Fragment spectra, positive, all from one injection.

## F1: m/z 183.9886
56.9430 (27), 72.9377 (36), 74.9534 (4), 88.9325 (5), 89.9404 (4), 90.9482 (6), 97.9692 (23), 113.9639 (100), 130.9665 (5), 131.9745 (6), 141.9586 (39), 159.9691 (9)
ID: Likely inorganic or metal-containing ion. tR 6.5 min.

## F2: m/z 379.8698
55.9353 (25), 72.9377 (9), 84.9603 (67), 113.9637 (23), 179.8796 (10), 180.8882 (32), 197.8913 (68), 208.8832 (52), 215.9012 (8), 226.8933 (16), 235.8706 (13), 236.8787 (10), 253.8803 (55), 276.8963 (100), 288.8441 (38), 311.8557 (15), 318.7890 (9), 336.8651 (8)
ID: Likely inorganic or metal-containing ion. tR 6.5 min.

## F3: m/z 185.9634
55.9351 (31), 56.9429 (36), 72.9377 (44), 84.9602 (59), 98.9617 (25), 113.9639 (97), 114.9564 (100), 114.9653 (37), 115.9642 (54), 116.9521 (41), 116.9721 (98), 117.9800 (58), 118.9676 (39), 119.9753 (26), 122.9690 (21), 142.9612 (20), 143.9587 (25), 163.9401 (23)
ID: Likely inorganic or metal-containing ion. tR 6.5 min.

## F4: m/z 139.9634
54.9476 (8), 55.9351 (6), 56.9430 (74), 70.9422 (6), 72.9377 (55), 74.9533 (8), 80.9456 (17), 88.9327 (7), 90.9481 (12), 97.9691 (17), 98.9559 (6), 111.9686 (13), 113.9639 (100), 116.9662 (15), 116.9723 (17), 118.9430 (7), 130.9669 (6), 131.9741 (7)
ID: Likely inorganic or metal-containing ion. tR 6.7 min.

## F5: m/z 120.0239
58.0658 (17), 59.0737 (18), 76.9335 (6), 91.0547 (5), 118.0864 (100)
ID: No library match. No confident formula. tR 6.7 min.

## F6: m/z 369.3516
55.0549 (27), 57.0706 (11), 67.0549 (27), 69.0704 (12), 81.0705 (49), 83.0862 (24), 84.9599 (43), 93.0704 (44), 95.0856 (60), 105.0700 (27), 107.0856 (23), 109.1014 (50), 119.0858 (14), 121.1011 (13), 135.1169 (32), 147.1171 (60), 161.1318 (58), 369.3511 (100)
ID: Tentatively 5-beta-cholestan-3-beta,6-beta-diol, CC(C)CCCC(C)C1CCC2C3CC(O)C4CC(O)CCC4(C)C3CCC12C or a related isomer (C27H48O2, [M+H-2H2O]+). Class: Steroids and steroid derivatives. tR 6.7 min.

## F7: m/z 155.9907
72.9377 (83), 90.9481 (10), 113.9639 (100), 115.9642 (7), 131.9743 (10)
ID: Likely inorganic or metal-containing ion. tR 6.8 min.

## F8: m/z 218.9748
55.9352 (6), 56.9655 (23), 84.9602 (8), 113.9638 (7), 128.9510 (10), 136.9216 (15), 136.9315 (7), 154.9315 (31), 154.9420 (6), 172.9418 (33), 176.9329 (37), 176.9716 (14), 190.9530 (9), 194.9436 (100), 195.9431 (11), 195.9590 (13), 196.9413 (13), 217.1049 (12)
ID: Likely inorganic or metal-containing ion. tR 6.8 min.

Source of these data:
Organism or sample type: Mus musculus
Instrument: Q Exactive
Extract: methanol-water (1:1)
Method: C8 column, positive mode, Q Exactive
Material: heart slices
Latitude and longitude as deposited: 35.19 N, 97.44 W
Data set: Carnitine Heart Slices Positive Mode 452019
